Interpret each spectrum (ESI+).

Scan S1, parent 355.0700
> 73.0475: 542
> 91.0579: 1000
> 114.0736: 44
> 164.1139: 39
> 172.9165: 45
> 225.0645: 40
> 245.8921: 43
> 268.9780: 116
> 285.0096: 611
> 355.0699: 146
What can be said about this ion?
Likely siloxane background ion. Observed at 6 s.

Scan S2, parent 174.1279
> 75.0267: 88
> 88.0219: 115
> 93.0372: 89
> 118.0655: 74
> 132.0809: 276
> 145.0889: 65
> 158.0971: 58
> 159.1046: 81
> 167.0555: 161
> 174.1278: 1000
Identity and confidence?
Tentatively 2,2,4-Trimethyl-1,2-dihydroquinoline, CC1=CC(C)(C)Nc2ccccc21 or a related isomer (C12H15N, [M+H]+). Observed at 7 s.
Ranked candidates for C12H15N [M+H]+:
- 2,2,4-Trimethyl-1,2-dihydroquinoline, CC1=CC(C)(C)Nc2ccccc21 (40%)
- something else (60%)
Peaks:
- m/z 118.0655 C8H8N+ (C4H8 lost)
- m/z 132.0809 C9H10N+ (C3H6 lost)
- m/z 145.0889 C10H11N+•
- m/z 158.0971 C11H12N+ (CH4 lost)
- m/z 159.1046 C11H13N+•
- m/z 174.1278 C12H16N+ precursor

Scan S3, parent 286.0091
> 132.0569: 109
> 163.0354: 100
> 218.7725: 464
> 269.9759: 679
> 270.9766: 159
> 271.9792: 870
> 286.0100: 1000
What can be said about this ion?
Likely inorganic or metal-containing ion. Observed at 11 s.

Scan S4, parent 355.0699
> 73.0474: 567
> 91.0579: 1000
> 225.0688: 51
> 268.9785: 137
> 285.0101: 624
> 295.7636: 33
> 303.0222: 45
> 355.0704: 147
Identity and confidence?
Likely siloxane background ion. Observed at 11 s.

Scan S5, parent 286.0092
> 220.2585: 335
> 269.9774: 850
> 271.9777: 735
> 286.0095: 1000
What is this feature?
Likely inorganic or metal-containing ion. Observed at 16 s.

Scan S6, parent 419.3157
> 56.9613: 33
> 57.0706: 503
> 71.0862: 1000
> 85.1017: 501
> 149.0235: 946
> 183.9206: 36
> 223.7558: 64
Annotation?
Ion C26H43O4+, likely [M+H]+ of C26H42O4; structure open. Class: Benzene and substituted derivatives. Observed at 15 s.
Ranked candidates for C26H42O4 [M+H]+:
- Diisononyl phthalate, CC(C)CCCCCCOC(=O)c1ccccc1C(=O)OCCCCCCC(C)C (30%)
- Bis(3,5,5-trimethylhexyl) phthalate, CC(CCOC(=O)c1ccccc1C(=O)OCCC(C)CC(C)(C)C)CC(C)(C)C (5%)
- bis(2,4-dimethylheptyl) benzene-1,2-dicarboxylate, CCCC(C)CC(C)COC(=O)c1ccccc1C(=O)OCC(C)CC(C)CCC (3%)
- something else (62%)
Peaks:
- m/z 57.0706 C4H9+
- m/z 71.0862 C5H11+
- m/z 85.1017 C6H13+
- m/z 149.0235 C8H5O3+

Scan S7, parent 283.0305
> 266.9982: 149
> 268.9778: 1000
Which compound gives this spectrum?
Likely inorganic or metal-containing ion. Observed at 13 s.

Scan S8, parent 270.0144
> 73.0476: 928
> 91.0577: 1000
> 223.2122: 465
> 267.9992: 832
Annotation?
Likely siloxane background ion. This scan alone may not settle the call. Observed at 16 s.

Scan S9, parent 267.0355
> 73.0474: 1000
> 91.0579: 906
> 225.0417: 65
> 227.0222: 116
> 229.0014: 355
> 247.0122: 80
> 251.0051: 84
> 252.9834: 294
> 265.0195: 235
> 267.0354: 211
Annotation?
Likely metal adduct ion. This scan alone may not settle the call. Observed at 9 s.

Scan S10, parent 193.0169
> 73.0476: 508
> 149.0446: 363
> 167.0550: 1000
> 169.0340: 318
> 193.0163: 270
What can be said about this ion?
Likely siloxane background ion. Observed at 11 s.

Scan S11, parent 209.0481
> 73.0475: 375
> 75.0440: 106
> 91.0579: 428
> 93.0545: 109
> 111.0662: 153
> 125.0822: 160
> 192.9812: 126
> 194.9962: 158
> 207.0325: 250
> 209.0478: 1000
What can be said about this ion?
Likely metal adduct ion. Observed at 8 s.

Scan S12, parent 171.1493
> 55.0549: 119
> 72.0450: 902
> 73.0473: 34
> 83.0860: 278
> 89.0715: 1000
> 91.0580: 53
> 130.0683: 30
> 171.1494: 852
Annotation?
Ion C9H19N2O+, likely [M+H]+ of C9H18N2O; structure open. Observed at 15 s.
Ranked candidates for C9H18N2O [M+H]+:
- 3-Cyclohexyl-1,1-dimethylurea, CN(C)C(=O)NC1CCCCC1 (14%)
- something else (86%)
Peaks:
- m/z 55.0549 C4H7+
- m/z 72.0450 C3H6NO+ (C6H13N lost)
- m/z 83.0860 C6H11+ (C3H8N2O lost)
- m/z 89.0715 C3H9N2O+ (C6H10 lost)
- m/z 171.1494 C9H19N2O+ precursor

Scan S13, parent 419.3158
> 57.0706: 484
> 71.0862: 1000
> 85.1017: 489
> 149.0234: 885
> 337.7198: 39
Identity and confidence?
Ion C26H43O4+, likely [M+H]+ of C26H42O4; structure open. Class: Benzene and substituted derivatives. Observed at 10 s.
Ranked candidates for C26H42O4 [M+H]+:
- Diisononyl phthalate, CC(C)CCCCCCOC(=O)c1ccccc1C(=O)OCCCCCCC(C)C (30%)
- Bis(3,5,5-trimethylhexyl) phthalate, CC(CCOC(=O)c1ccccc1C(=O)OCCC(C)CC(C)(C)C)CC(C)(C)C (5%)
- bis(2,4-dimethylheptyl) benzene-1,2-dicarboxylate, CCCC(C)CC(C)COC(=O)c1ccccc1C(=O)OCC(C)CC(C)CCC (3%)
- something else (62%)
Peaks:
- m/z 57.0706 C4H9+
- m/z 71.0862 C5H11+
- m/z 85.1017 C6H13+
- m/z 149.0234 C8H5O3+

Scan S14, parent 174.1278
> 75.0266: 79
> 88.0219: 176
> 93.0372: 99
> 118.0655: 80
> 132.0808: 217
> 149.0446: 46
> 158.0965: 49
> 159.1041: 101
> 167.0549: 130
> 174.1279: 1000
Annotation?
Tentatively 2,2,4-Trimethyl-1,2-dihydroquinoline, CC1=CC(C)(C)Nc2ccccc21 or a related isomer (C12H15N, [M+H]+). Observed at 13 s.

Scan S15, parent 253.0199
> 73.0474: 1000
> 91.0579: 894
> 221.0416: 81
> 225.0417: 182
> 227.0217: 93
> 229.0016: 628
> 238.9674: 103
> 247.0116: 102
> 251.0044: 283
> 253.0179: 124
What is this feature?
Likely iron adduct ion: FeC7H17O4S+. Observed at 9 s.

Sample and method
Mass spectrometer: Q Exactive HF
Preparation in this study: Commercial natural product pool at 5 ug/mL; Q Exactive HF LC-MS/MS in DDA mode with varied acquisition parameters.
Dose: 5 ug/mL
Method: DDA, microscans 1
Material: commercial natural products pool
Title: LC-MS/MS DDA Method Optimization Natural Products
